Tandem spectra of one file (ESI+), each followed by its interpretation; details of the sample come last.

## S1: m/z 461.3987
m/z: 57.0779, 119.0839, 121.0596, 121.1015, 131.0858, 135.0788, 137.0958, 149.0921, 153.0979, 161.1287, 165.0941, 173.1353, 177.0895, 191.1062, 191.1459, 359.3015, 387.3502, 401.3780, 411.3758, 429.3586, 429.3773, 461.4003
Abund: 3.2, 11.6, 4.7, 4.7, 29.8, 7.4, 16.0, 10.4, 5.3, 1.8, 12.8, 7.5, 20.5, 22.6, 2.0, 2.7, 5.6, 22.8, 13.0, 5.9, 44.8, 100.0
Tentative composition C30H53O3+. Eluted at 5.2 min.

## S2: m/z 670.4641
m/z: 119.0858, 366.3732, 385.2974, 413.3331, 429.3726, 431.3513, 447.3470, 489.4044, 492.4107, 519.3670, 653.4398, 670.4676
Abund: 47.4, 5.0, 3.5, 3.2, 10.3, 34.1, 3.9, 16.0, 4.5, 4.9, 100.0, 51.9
ion: C9H11+, C24H48NO+, -, -, C29H49O2+, C28H47O3+, -, -, -, C31H51O6+, C40H61O7+ loss of NH3, C40H64NO7+ (precursor)
C40H64NO7+; most likely C40H60O7 as [M+NH4]+. No structure assigned. Eluted at 5.5 min.
Ranked candidates for C40H60O7 [M+NH4]+: CCCCCCCCCCCCCCCCCC(=O)OCC(O)C1OC(c2ccc(C)cc2)OC2COC(c3ccc(C)cc3)OC21, p=0.30; CCCCCCCCCCCCCCCCCC(=O)OCC(O)C1OC(c2ccc(C)c(C)c2)OC2COC(c3ccccc3)OC21 (in silico), p=0.03; CCCCCCCCCCCCCCCC(=O)OCC(O)C1OC(c2ccc(CC)cc2)OC2COC(c3ccc(CC)cc3)OC21 (in silico), p=0.03; none of these, p=0.64

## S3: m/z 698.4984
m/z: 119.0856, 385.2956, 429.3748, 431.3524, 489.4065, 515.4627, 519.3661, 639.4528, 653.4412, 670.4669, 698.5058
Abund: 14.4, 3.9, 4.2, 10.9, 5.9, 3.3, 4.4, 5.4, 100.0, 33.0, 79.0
Formula candidates: C42H68NO7+ 0.40. Losses from the precursor: C2H4 to 670.4669, C2H7N to 653.4412. By mass alone: 119.0856 C9H11+. Eluted at 5.5 min.

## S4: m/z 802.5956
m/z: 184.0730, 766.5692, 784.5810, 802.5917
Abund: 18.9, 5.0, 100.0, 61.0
ion: C5H15NO4P+, C44H81NO7P+ loss of 2 H2O, C44H83NO8P+ loss of H2O, C44H85NO9P+ (precursor)
A weak lead: PC 36:2;O, C44H84NO9P, [M+H]+. Eluted at 5.3 min.

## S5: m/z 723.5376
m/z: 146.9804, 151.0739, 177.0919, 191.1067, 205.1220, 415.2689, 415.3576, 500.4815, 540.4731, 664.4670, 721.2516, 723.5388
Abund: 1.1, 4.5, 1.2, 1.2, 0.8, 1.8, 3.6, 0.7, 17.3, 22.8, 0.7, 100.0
ion: -, C7H12NaO2+, C11H13O2+, C12H15O2+, -, -, C28H47O2+, -, -, C36H68NNaO6P+ loss of C3H9N, -, C39H77N2NaO6P+ (precursor)
A weak lead: SM 34:2;O2, C39H77N2O6P, [M+Na]+. Eluted at 5.3 min.

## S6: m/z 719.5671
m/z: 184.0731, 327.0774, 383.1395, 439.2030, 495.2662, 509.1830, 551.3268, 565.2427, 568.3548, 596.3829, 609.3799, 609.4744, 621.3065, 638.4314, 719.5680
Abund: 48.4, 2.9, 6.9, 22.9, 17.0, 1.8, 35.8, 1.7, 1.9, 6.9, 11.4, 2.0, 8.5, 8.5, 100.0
Tentative composition C39H80N2O7P+. This scan alone may not settle the call. Eluted at 5.7 min.

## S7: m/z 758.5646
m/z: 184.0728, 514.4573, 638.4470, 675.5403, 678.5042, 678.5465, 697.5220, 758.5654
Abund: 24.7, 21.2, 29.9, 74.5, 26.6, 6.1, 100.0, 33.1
Tentative composition C42H81NO8P+. Eluted at 5.4 min.

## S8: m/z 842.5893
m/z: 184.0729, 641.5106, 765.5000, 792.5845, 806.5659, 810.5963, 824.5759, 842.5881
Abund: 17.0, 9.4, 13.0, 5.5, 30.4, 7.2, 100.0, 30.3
Losses from the precursor: H2O to 824.5759, 2 H2O to 806.5659. Eluted at 5.4 min.

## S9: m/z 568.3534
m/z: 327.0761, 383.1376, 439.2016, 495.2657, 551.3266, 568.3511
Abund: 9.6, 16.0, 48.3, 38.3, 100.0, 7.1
ion: C18H16O4P+, C22H24O4P+, C26H32O4P+, C30H40O4P+ loss of C4H11N, C34H48O4P+ loss of NH3, C34H51NO4P+ (precursor)
C34H51NO4P+; most likely C34H47O4P as [M+NH4]+. No structure assigned. Eluted at 5.7 min.
Ranked candidates for C34H47O4P [M+NH4]+: bis(2,4-ditert-butylphenyl) phenyl phosphate, CC(C)(C)c1ccc(OP(=O)(Oc2ccccc2)Oc2ccc(C(C)(C)C)cc2C(C)(C)C)c(C(C)(C)C)c1, p=0.22; CC(C)(C)c1ccc(OP(=O)(Oc2ccc(C(C)(C)C)cc2)Oc2ccc(C(C)(C)C)cc2C(C)(C)C)cc1 (in silico), p=0.12; none of these, p=0.66

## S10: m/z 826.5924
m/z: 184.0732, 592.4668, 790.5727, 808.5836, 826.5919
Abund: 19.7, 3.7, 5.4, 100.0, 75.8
ion: C5H15NO4P+, -, C46H81NO7P+ loss of 2 H2O, C46H83NO8P+ loss of H2O, C46H85NO9P+ (precursor)
A weak lead: PC 38:4;O, C46H84NO9P, [M+H]+. This ion alone may not settle the call. Eluted at 5.2 min.

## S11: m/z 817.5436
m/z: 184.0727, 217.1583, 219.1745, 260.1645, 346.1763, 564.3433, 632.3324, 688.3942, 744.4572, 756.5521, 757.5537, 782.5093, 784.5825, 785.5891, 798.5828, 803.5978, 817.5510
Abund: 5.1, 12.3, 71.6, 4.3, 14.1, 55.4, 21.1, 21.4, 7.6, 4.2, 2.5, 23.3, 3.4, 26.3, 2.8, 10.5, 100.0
ion: -, C15H21O+, C15H23O+, C16H22NO2+, C18H24N3O4+, C33H46N3O5+, C36H46N3O7+, C40H54N3O7+, C44H62N3O7+ loss of C4H11N, -, -, C48H68N3O6+ loss of H2O + NH3, -, -, -, -, C48H73N4O7+ (precursor)
C48H73N4O7+; most likely C48H69N3O7 as [M+NH4]+. No structure assigned. Likely class: Benzene and substituted derivatives. Eluted at 5.3 min.
Ranked candidates for C48H69N3O7 [M+NH4]+: CC(C)(C)c1cc(Cn2c(=O)n(Cc3cc(C(C)(C)C)c(O)c(C(C)(C)C)c3)c(=O)n(C(O)c3cc(C(C)(C)C)c(O)c(C(C)(C)C)c3)c2=O)cc(C(C)(C)C)c1O (in silico), p=0.12; CC(C)(C)c1cc(Cn2c(=O)n(Cc3cc(C(C)(C)C)c(O)c(C(C)(C)C)c3)c(=O)n(Cc3cc(C(C)(C)C)c(O)c(C(C)(C)CO)c3)c2=O)cc(C(C)(C)C)c1O (in silico), p=0.04; none of these, p=0.84

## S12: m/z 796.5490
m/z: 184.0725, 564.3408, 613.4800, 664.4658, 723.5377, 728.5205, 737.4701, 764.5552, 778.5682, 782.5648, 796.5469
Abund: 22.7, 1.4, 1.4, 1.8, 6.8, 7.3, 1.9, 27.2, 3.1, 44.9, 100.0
Tentative composition C44H79NO9P+. Eluted at 5.3 min.

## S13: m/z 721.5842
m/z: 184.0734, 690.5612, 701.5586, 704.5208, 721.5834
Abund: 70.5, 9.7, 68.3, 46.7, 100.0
Tentative composition C39H82N2O7P+. Eluted at 5.6 min.

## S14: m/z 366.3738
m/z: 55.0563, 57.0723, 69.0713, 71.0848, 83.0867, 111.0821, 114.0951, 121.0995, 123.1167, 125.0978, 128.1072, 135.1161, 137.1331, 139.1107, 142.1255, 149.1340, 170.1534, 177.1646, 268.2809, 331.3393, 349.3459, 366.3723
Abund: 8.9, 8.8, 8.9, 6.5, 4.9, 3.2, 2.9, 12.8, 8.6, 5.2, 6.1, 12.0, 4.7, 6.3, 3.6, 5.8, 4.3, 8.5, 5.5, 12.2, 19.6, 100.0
ion: -, -, -, C5H11+, C6H11+, -, -, -, C9H15+, -, C7H14NO+, C10H15+, C10H17+, C9H15O+, -, -, C10H20NO+, C13H21+, -, -, C24H45O+ loss of NH3, C24H48NO+ (precursor)
A weak lead: FA 24:1 amide, C24H47NO, [M+H]+. Eluted at 5.4 min.

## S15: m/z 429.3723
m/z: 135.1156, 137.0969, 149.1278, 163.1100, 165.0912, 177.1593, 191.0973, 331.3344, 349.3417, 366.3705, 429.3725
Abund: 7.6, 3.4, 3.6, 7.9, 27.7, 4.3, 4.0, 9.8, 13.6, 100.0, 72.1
The ion is C29H49O2+. This scan alone may not settle the call. Much of the strong signal is not assigned to this ion. Eluted at 5.4 min.

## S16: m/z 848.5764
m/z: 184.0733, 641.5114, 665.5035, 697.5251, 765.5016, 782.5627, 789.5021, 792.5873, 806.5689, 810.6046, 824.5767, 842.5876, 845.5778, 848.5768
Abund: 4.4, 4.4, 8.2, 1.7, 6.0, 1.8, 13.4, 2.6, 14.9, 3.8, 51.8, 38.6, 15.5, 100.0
Tentative composition C46H84NNaO9P+. Eluted at 5.4 min.

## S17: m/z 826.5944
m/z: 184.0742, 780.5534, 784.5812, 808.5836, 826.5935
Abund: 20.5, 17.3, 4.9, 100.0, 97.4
Losses from the precursor: H2O to 808.5836, C2H6O to 780.5534. Eluted at 5.7 min.

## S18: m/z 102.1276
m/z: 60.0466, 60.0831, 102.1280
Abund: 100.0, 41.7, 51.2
Tentative composition C6H16N+. Much of the strong signal is not assigned to this ion. Eluted at 5.4 min.

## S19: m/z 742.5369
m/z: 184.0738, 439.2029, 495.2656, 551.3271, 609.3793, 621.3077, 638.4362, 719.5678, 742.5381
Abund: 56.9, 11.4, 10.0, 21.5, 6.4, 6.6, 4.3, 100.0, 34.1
Tentative composition C41H77NO8P+. Much of the strong signal is not assigned to this ion. Eluted at 5.7 min.

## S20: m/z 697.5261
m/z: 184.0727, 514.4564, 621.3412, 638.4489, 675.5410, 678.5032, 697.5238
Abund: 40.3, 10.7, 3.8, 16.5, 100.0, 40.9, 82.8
ion: -, -, -, C34H66NNaO6P+ loss of C3H9N, -, -, C37H75N2NaO6P+ (precursor)
The ion is C37H75N2NaO6P+. This scan alone may not settle the call. Eluted at 5.4 min.

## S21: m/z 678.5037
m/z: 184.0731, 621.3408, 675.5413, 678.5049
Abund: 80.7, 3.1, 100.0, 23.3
The ion is C36H73NO8P+. Eluted at 5.4 min.

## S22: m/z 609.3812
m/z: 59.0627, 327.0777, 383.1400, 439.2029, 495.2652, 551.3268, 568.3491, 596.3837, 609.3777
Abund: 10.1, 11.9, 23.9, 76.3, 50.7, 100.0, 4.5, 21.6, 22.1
ion: -, -, C22H24O4P+, C26H32O4P+, C30H40O4P+, C34H48O4P+ loss of C2H6N2, -, -, C36H54N2O4P+ (precursor)
Tentative composition C36H54N2O4P+. This ion alone may not settle the call. Eluted at 5.7 min.

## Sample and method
Organism or sample type: Homo sapiens
Material: plasma
Title: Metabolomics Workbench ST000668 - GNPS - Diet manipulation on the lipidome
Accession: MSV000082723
